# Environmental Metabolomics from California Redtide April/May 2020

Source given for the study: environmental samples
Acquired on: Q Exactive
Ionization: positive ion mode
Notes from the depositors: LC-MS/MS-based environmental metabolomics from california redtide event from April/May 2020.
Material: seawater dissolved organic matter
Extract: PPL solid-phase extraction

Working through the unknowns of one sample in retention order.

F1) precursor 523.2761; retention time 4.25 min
277.154, 0.22 [C15H21N2O3+]
263.139, 0.17 [C14H19N2O3+]
249.160, 0.60 [C14H21N2O2+]
247.129, 0.54 [C10H19N2O5+]
229.118, 0.18 [C10H17N2O4+]
215.103, 0.16 [C9H15N2O4+]
187.108, 0.08 [C8H15N2O3+]
186.091, 0.10 [C12H12NO+]
176.092, 0.69 [C7H14NO4+]
144.066, 0.23 [C6H10NO3+]
136.076, 1.00 [C8H10NO+]
129.102, 0.12 [C6H13N2O+]
120.081, 0.33 [C8H10N+]
116.071, 0.36 [C5H10NO2+]
102.055, 0.08 [C4H8NO2+]
86.097, 0.84 [C5H12N+]
84.081, 0.10 [C5H10N+]
84.045, 0.21 [C4H6NO+]
Interpretation: Tentative composition C25H39N4O8+. The call may need more than this one scan.

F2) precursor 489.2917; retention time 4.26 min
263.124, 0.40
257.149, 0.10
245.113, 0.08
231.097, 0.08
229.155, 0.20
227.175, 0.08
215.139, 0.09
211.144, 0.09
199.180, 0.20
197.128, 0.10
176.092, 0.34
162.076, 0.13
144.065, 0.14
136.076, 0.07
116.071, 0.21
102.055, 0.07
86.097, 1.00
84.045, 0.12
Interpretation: Small ions: 162.076 C6H12NO4+, 144.065 C6H10NO3+, 136.076 C8H10NO+, 116.071 C5H10NO2+, 102.055 C4H8NO2+, 86.097 C5H12N+, 84.045 C4H6NO+. Formula candidates: C22H41N4O8+ (score 0.22, explains 100%).

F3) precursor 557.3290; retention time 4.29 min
347.674, 0.11
341.218, 0.18
299.147, 0.09 [C11H19N6O4+]
228.134, 0.55 [C10H18N3O3+]
227.139, 0.22 [C11H19N2O3+]
217.118, 1.00 [C9H17N2O4+]
200.139, 0.91 [C9H18N3O2+]
183.113, 0.12 [C9H15N2O2+]
155.118, 0.11 [C8H15N2O+]
155.081, 0.24 [C7H11N2O2+]
136.076, 0.09 [C8H10NO+]
130.086, 0.13 [C6H12NO2+]
129.102, 0.13 [C6H13N2O+]
120.081, 0.16 [C8H10N+]
116.071, 0.16 [C5H10NO2+]
86.097, 0.86 [C5H12N+]
84.081, 0.09 [C5H10N+]
84.045, 0.10 [C4H6NO+]
Interpretation: Likely formula C25H44N6O8 ([M+H]+, ion C25H45N6O8+).

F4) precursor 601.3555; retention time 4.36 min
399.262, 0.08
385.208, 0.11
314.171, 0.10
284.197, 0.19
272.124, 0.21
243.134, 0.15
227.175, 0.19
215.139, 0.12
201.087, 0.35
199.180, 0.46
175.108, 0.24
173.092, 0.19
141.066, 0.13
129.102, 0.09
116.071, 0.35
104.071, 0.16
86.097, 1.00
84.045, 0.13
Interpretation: Small ions: 173.092 C7H13N2O3+, 141.066 C6H9N2O2+, 129.102 C6H13N2O+, 116.071 C5H10NO2+, 104.071 C4H10NO2+, 86.097 C5H12N+, 84.045 C4H6NO+. Formula candidates: C27H49N6O9+ (score 0.34, explains 100%).

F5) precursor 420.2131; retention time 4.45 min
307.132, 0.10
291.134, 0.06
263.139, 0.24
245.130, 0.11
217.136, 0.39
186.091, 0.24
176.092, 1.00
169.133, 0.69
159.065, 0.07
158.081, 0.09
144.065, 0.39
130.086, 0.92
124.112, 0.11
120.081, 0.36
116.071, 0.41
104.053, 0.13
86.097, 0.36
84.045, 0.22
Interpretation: Small ions: 169.133 C9H17N2O+, 159.065 C7H11O4+, 158.081 C7H12NO3+, 144.065 C6H10NO3+, 130.086 C6H12NO2+, 124.112 C8H14N+, 120.081 C8H10N+, 116.071 C5H10NO2+, 86.097 C5H12N+, 84.045 C4H6NO+. Formula candidates: C21H30N3O6+ (score 0.11, explains 87%).

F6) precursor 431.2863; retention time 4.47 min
245.186, 0.07 [C12H25N2O3+]
231.170, 0.05 [C11H23N2O3+]
217.154, 0.28 [C10H21N2O3+]
215.139, 0.26 [C10H19N2O3+]
215.103, 0.14 [C9H15N2O4+]
201.123, 0.07 [C9H17N2O3+]
197.128, 0.05 [C10H17N2O2+]
187.144, 0.36 [C9H19N2O2+]
187.108, 0.23 [C8H15N2O3+]
185.165, 0.05 [C10H21N2O+]
173.128, 0.07 [C8H17N2O2+]
159.113, 0.14 [C7H15N2O2+]
155.081, 0.15 [C7H11N2O2+]
146.117, 0.14 [C7H16NO2+]
120.081, 0.04 [C8H10N+]
116.071, 0.09 [C5H10NO2+]
86.097, 1.00 [C5H12N+]
84.045, 0.04 [C4H6NO+]
Interpretation: Tentative composition C20H39N4O6+. This ion alone may not settle the call.

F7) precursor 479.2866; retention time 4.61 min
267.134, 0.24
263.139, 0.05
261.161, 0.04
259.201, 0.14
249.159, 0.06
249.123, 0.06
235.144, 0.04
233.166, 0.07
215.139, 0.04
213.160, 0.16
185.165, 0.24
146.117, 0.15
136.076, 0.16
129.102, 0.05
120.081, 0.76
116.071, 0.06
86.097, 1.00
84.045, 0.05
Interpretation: Small ions: 146.117 C7H16NO2+, 136.076 C8H10NO+, 120.081 C8H10N+, 116.071 C5H10NO2+, 86.097 C5H12N+, 84.045 C4H6NO+.

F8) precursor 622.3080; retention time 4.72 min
622.307, 0.13 [precursor]
390.202, 0.18 [C20H28N3O5+]
358.161, 0.13 [C15H24N3O7+]
307.129, 0.22 [C15H19N2O5+]
271.129, 0.17 [C12H19N2O5+]
247.144, 0.34 [C14H19N2O2+]
233.165, 0.10 [C14H21N2O+]
219.149, 0.43 [C13H19N2O+]
187.108, 0.15 [C8H15N2O3+]
183.076, 0.10 [C8H11N2O3+]
176.092, 0.23 [C7H14NO4+]
159.113, 0.19 [C7H15N2O2+]
144.066, 0.12 [C6H10NO3+]
130.086, 0.23 [C6H12NO2+]
120.081, 1.00 [C8H10N+]
116.071, 0.38 [C5H10NO2+]
86.097, 0.44 [C5H12N+]
84.045, 0.17 [C4H6NO+]
Interpretation: Likely formula C29H43N5O10 ([M+H]+, ion C29H44N5O10+).

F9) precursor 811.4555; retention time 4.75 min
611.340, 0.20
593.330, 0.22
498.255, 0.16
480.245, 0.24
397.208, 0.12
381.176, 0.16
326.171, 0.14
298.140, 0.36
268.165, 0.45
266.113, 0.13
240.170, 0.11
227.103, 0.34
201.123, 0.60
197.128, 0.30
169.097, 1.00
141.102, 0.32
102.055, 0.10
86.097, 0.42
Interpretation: Small ions: 169.097 C8H13N2O2+, 141.102 C7H13N2O+, 102.055 C4H8NO2+, 86.097 C5H12N+.

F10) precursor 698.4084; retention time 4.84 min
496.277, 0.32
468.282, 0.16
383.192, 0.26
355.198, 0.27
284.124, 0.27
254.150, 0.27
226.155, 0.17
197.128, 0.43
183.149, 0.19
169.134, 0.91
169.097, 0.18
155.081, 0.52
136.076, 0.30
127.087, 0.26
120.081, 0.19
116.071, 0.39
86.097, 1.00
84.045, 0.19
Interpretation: Small ions: 169.134 C9H17N2O+, 169.097 C8H13N2O2+, 155.081 C7H11N2O2+, 136.076 C8H10NO+, 127.087 C6H11N2O+, 120.081 C8H10N+, 116.071 C5H10NO2+.

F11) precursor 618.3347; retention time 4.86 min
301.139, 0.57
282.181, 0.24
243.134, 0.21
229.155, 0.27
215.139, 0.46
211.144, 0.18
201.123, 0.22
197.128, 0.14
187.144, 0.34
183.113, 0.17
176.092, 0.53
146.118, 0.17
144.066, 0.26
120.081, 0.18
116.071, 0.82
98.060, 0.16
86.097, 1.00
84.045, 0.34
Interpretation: Small ions: 146.118 C7H16NO2+, 144.066 C6H10NO3+, 120.081 C8H10N+, 116.071 C5H10NO2+, 98.060 C5H8NO+, 86.097 C5H12N+.

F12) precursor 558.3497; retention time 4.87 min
356.218, 0.36 [C17H30N3O5+]
342.202, 0.09
328.186, 0.09
257.149, 0.11 [C12H21N2O4+]
243.134, 0.14 [C11H19N2O4+]
229.154, 0.11 [C11H21N2O3+]
227.175, 0.17 [C12H23N2O2+]
225.123, 0.10 [C11H17N2O3+]
215.139, 0.24 [C10H19N2O3+]
213.160, 0.49 [C11H21N2O2+]
201.123, 0.15 [C9H17N2O3+]
199.180, 0.19 [C11H23N2O+]
197.128, 0.20 [C10H17N2O2+]
185.165, 0.55 [C10H21N2O+]
162.076, 0.10 [C6H12NO4+]
116.071, 0.81 [C5H10NO2+]
86.097, 1.00 [C5H12N+]
84.045, 0.21 [C4H6NO+]
Interpretation: Likely formula C26H47N5O8 ([M+H]+, ion C26H48N5O8+).

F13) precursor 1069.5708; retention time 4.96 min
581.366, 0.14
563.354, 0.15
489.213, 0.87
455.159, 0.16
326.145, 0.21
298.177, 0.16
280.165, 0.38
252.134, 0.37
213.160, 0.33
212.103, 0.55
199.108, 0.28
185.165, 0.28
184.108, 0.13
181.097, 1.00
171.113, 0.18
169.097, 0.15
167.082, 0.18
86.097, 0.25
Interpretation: Small ions: 171.113 C8H15N2O2+, 169.097 C8H13N2O2+, 167.082 C8H11N2O2+.

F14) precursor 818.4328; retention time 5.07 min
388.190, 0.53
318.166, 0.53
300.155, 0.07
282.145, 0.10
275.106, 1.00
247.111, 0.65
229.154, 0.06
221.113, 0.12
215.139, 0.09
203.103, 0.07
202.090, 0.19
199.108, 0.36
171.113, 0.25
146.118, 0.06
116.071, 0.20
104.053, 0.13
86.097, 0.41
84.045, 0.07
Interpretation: Small ions: 171.113 C8H15N2O2+, 146.118 C7H16NO2+, 116.071 C5H10NO2+, 86.097 C5H12N+.

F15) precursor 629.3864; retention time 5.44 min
385.207, 0.14
272.124, 0.29 [C11H18N3O5+]
257.150, 0.10 [C12H21N2O4+]
256.165, 0.09 [C12H22N3O3+]
243.171, 0.10 [C12H23N2O3+]
229.154, 0.08 [C11H21N2O3+]
215.139, 0.14 [C10H19N2O3+]
213.160, 0.21 [C11H21N2O2+]
199.180, 0.10 [C11H23N2O+]
197.128, 0.10 [C10H17N2O2+]
185.165, 0.26 [C10H21N2O+]
176.092, 0.11 [C7H14NO4+]
129.102, 0.13 [C6H13N2O+]
120.081, 0.13 [C8H10N+]
116.071, 0.35 [C5H10NO2+]
86.097, 1.00 [C5H12N+]
84.081, 0.10 [C5H10N+]
84.045, 0.17 [C4H6NO+]
Interpretation: Likely formula C29H52N6O9 ([M+H]+, ion C29H53N6O9+). A better scan would help confirm this.

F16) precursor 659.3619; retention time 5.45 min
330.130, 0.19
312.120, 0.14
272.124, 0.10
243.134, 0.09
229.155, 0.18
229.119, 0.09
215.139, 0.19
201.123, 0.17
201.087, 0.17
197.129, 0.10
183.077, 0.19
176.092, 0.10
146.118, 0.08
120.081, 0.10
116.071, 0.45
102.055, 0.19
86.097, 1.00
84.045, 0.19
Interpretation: Small ions: 146.118 C7H16NO2+, 120.081 C8H10N+, 116.071 C5H10NO2+, 102.055 C4H8NO2+, 86.097 C5H12N+, 84.045 C4H6NO+.

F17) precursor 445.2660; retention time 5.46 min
300.155, 0.06 [C13H22N3O5+]
282.181, 0.10 [C14H24N3O3+]
275.160, 0.13 [C12H23N2O5+]
245.186, 0.10 [C12H25N2O3+]
243.133, 0.07
215.139, 0.17 [C10H19N2O3+]
201.123, 0.10 [C9H17N2O3+]
187.071, 0.11 [C7H11N2O4+]
183.113, 0.06 [C9H15N2O2+]
173.128, 0.08 [C8H17N2O2+]
171.113, 0.09 [C8H15N2O2+]
146.118, 0.39 [C7H16NO2+]
143.118, 0.24 [C7H15N2O+]
127.050, 0.08 [C5H7N2O2+]
120.081, 0.06 [C8H10N+]
116.071, 0.06 [C5H10NO2+]
102.055, 0.16 [C4H8NO2+]
86.097, 1.00 [C5H12N+]
Interpretation: Likely formula C20H36N4O7 ([M+H]+, ion C20H37N4O7+).

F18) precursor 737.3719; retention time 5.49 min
399.224, 0.12
321.145, 0.49 [C16H21N2O5+]
286.140, 0.70 [C12H20N3O5+]
261.124, 0.13 [C14H17N2O3+]
257.150, 0.32 [C12H21N2O4+]
241.118, 0.17 [C11H17N2O4+]
229.155, 0.39 [C11H21N2O3+]
215.139, 0.13 [C10H19N2O3+]
196.097, 0.18 [C10H14NO3+]
187.071, 0.78 [C7H11N2O4+]
159.077, 0.22 [C6H11N2O3+]
136.076, 0.22 [C8H10NO+]
129.102, 0.13 [C6H13N2O+]
120.081, 0.34 [C8H10N+]
116.071, 0.44 [C5H10NO2+]
102.055, 0.15 [C4H8NO2+]
86.097, 1.00 [C5H12N+]
84.045, 0.17 [C4H6NO+]
Interpretation: Likely formula C34H52N6O12 ([M+H]+, ion C34H53N6O12+). A better scan would help confirm this.

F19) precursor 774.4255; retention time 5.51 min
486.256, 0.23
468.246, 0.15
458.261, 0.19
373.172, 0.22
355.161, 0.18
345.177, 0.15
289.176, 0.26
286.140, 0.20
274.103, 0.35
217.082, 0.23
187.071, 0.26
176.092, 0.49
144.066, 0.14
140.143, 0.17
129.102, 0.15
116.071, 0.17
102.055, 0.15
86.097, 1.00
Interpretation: Small ions: 144.066 C6H10NO3+, 140.143 C9H18N+, 129.102 C6H13N2O+, 116.071 C5H10NO2+, 102.055 C4H8NO2+.

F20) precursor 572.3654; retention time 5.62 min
356.218, 0.14 [C17H30N3O5+]
328.186, 0.27 [C15H26N3O5+]
257.149, 0.22 [C12H21N2O4+]
243.134, 0.26 [C11H19N2O4+]
229.155, 0.29 [C11H21N2O3+]
227.175, 0.12 [C12H23N2O2+]
215.139, 0.41 [C10H19N2O3+]
213.160, 0.17 [C11H21N2O2+]
211.144, 0.12 [C11H19N2O2+]
201.123, 0.14 [C9H17N2O3+]
199.180, 0.15 [C11H23N2O+]
199.144, 0.18 [C10H19N2O2+]
197.128, 0.13 [C10H17N2O2+]
185.165, 0.21 [C10H21N2O+]
176.092, 0.14 [C7H14NO4+]
171.149, 0.18 [C9H19N2O+]
116.071, 0.29 [C5H10NO2+]
86.097, 1.00 [C5H12N+]
Interpretation: Likely formula C27H49N5O8 ([M+H]+, ion C27H50N5O8+). A better scan would help confirm this.

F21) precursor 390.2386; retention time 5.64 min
390.238, 0.13 [precursor]
277.155, 1.00 [C15H21N2O3+]
243.170, 0.04
226.118, 0.04
211.144, 0.22 [C11H19N2O2+]
199.180, 0.06 [C11H23N2O+]
183.149, 0.30 [C10H19N2O+]
180.102, 0.30 [C10H14NO2+]
164.074, 0.09
130.086, 0.05 [C6H12NO2+]
120.081, 0.22 [C8H10N+]
116.071, 0.11 [C5H10NO2+]
104.053, 0.04
98.060, 0.05 [C5H8NO+]
86.097, 0.48 [C5H12N+]
84.045, 0.04 [C4H6NO+]
Interpretation: Likely formula C21H31N3O4 ([M+H]+, ion C21H32N3O4+). A better scan would help confirm this.

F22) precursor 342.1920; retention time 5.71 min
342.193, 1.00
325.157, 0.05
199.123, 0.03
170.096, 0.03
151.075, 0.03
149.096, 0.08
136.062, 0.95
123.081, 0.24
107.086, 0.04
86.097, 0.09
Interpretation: Formula candidates: C18H24N5O2+ (score 0.52, explains 89%). Top candidate: [M+H]+ of C18H23N5O2. If C18H24N5O2+: fragment formulas: 149.096 C10H13O+, 136.062 C5H6N5+, 123.081 C8H11O+, 107.086 C8H11+, 86.097 C5H12N+.

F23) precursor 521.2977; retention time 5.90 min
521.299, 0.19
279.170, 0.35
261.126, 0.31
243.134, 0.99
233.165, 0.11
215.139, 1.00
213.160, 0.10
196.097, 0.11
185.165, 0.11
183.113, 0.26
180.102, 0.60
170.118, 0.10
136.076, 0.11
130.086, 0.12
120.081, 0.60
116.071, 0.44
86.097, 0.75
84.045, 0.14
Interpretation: Small ions: 170.118 C9H16NO2+, 136.076 C8H10NO+, 130.086 C6H12NO2+, 120.081 C8H10N+, 116.071 C5H10NO2+, 86.097 C5H12N+, 84.045 C4H6NO+.

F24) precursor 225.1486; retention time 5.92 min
225.148, 0.35 [precursor]
207.138, 0.30 [C13H19O2+ (loss of H2O)]
183.138, 0.39 [C11H19O2+ (loss of C2H2O)]
167.107, 0.44 [C10H15O2+ (loss of C3H6O)]
165.091, 0.93 [C10H13O2+ (loss of C3H8O)]
151.075, 0.18 [C9H11O2+ (loss of C4H10O)]
149.096, 0.28 [C10H13O+ (loss of C3H8O2)]
147.080, 0.77 [C10H11O+ (loss of C3H10O2)]
139.112, 0.20 [C9H15O+ (loss of C4H6O2)]
123.117, 0.38 [C9H15+]
123.081, 0.35 [C8H11O+]
121.101, 0.27 [C9H13+]
119.086, 0.30 [C9H11+]
109.101, 0.18 [C8H13+]
109.065, 0.39 [C7H9O+]
107.086, 0.38 [C8H11+]
99.044, 1.00 [C5H7O2+]
85.029, 0.27 [C4H5O2+]
Interpretation: Ion formula C13H21O3+; adduct and structure open. A better scan would help confirm this.

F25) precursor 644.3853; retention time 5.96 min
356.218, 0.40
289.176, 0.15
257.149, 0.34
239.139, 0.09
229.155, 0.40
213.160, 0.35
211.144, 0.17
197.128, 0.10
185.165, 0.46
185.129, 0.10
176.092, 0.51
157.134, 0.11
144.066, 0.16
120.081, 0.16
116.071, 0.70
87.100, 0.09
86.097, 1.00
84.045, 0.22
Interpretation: Small ions: 157.134 C8H17N2O+, 144.066 C6H10NO3+, 120.081 C8H10N+, 116.071 C5H10NO2+, 86.097 C5H12N+.
